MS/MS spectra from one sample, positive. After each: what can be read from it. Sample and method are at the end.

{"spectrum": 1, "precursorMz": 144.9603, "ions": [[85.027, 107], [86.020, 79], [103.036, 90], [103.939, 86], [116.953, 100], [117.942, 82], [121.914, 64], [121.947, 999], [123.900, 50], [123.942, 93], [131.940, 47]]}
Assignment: Likely inorganic or metal-containing ion. (p = 0.80). RT 7.8 min.

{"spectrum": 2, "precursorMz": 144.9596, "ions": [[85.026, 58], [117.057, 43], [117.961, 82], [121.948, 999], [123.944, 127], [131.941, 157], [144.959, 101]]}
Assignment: Likely inorganic or metal-containing ion. (p = 0.80). RT 7.8 min.

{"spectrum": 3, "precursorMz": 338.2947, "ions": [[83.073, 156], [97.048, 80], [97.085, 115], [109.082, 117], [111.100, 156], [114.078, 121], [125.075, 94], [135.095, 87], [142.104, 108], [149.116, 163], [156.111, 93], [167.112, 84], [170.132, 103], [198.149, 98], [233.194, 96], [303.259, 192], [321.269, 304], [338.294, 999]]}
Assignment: Losses from the precursor: NH3 to 321.269, H2O + NH3 to 303.259. RT 7.9 min.

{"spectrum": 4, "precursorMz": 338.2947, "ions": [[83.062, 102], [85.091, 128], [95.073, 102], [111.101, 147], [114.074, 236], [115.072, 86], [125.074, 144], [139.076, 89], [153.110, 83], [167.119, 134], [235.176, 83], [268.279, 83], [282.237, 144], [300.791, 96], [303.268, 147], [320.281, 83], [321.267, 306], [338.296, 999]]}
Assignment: Losses from the precursor: NH3 to 321.267. By mass alone: 167.119 C9H15N2O+. RT 7.9 min.

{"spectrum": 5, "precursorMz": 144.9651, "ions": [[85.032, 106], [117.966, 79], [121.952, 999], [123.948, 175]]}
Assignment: Likely inorganic or metal-containing ion. (p = 0.80). RT 8.3 min.

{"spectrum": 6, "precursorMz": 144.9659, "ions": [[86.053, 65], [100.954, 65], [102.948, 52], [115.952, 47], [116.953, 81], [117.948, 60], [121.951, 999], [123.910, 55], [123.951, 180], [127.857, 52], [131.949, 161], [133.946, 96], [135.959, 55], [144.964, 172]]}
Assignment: Likely inorganic or metal-containing ion. (p = 0.80). RT 8.3 min.

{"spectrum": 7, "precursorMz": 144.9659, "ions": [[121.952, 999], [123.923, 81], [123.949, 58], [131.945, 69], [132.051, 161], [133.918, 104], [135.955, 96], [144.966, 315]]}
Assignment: Likely inorganic or metal-containing ion. (p = 0.80). RT 8.3 min.

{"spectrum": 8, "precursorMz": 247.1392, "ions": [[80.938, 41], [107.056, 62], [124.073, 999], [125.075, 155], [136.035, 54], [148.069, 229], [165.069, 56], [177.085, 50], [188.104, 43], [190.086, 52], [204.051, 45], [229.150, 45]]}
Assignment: The ion at 124.073 would be the monomer if this is a proton-bound dimer. Formula candidates: C9H19N4O4+ (score 0.14, explains 54%). RT 8.4 min.

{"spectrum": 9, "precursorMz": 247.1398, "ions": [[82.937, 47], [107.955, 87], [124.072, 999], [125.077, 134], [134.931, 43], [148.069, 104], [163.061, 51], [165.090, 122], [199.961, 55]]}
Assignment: Tentative composition C12H20N2NaO2+. This ion alone may not settle the call. (p = 0.69). RT 8.4 min.
Peak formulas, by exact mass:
  165.090: C10H13O2+ loss of C2H7N2Na
  124.072: C5H11NNaO+ loss of C7H9NO

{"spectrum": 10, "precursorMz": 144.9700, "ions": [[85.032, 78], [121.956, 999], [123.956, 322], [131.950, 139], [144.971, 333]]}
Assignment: Likely inorganic or metal-containing ion. (p = 0.80). RT 8.8 min.

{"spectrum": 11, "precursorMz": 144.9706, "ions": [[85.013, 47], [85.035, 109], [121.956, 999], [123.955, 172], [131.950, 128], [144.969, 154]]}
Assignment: Likely inorganic or metal-containing ion. (p = 0.80). RT 8.9 min.

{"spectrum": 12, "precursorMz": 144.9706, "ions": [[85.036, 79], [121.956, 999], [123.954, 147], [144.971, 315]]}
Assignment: Likely inorganic or metal-containing ion. (p = 0.80). RT 8.9 min.

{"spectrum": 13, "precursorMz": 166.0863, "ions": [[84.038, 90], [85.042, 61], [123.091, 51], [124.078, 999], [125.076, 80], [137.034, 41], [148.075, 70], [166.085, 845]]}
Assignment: Ion formula C9H12NO2+; adduct and structure open. A better scan would help confirm this. RT 9.0 min.

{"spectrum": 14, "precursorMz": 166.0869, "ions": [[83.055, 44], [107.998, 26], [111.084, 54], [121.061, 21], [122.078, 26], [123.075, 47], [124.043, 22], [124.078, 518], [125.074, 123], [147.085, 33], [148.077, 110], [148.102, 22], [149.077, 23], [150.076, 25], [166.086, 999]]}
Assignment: Tentative composition C9H12NO2+. A better scan would help confirm this. RT 9.0 min.

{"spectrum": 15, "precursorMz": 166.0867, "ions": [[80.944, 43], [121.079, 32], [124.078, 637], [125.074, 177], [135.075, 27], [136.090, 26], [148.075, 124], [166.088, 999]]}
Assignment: Tentative composition C9H12NO2+. A better scan would help confirm this. RT 9.1 min.

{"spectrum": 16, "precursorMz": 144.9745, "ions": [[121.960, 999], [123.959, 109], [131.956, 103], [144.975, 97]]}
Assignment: Likely inorganic or metal-containing ion. (p = 0.80). RT 9.4 min.

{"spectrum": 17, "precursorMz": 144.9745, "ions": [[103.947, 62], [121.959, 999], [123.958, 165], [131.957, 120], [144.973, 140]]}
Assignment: Likely inorganic or metal-containing ion. (p = 0.80). RT 9.4 min.

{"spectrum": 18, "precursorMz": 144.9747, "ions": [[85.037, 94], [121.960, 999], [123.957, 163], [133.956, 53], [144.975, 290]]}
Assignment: Likely inorganic or metal-containing ion. (p = 0.80). RT 9.4 min.

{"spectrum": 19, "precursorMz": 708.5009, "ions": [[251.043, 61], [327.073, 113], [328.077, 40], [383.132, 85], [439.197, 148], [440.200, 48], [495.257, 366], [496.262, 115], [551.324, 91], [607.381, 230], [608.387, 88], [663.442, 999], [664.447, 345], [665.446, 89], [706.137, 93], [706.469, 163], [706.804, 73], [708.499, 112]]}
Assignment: Losses from the precursor: C2H7N to 663.442. Formula candidates: C40H70NO9+ (score 0.09, explains 84%). RT 9.9 min.

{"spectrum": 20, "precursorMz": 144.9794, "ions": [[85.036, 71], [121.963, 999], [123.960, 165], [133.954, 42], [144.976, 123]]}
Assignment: Likely inorganic or metal-containing ion. A better scan would help confirm this. (p = 0.75). RT 9.9 min.

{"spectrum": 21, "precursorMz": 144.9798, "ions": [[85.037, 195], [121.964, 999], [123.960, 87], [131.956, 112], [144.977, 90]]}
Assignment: Likely inorganic or metal-containing ion. A better scan would help confirm this. (p = 0.72). RT 9.9 min.

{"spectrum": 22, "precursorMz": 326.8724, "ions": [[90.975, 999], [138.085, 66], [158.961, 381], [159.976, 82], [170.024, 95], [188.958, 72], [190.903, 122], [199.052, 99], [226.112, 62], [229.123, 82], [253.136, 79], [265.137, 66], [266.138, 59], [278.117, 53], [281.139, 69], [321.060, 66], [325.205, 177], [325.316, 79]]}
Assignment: Likely inorganic or metal-containing ion. A better scan would help confirm this. (p = 0.78). RT 9.9 min.

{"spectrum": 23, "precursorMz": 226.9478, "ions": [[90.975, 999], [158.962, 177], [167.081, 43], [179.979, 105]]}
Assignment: Likely inorganic or metal-containing ion. A better scan would help confirm this. (p = 0.74). RT 9.9 min.

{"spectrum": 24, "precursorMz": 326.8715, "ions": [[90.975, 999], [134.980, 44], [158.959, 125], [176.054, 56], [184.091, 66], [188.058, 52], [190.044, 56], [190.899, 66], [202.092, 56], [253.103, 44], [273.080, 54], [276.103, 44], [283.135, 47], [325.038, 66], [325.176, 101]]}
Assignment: Likely inorganic or metal-containing ion. A better scan would help confirm this. (p = 0.76). RT 9.9 min.

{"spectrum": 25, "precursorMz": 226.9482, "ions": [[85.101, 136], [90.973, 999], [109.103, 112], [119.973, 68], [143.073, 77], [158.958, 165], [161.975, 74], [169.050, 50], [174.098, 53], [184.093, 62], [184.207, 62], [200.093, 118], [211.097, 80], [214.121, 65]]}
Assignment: Likely inorganic or metal-containing ion. A better scan would help confirm this. (p = 0.71). RT 9.9 min.

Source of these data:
Species named by the depositors: Escherichia coli
Instrument: maXis 4G
Study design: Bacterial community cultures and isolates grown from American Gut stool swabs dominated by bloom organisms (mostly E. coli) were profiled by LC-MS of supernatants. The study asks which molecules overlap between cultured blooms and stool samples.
Material: culture supernatant
Medium: tryptic soy broth
Extract: solid-phase extraction, methanol eluate
Data set: AMG Bloom Attack
Repository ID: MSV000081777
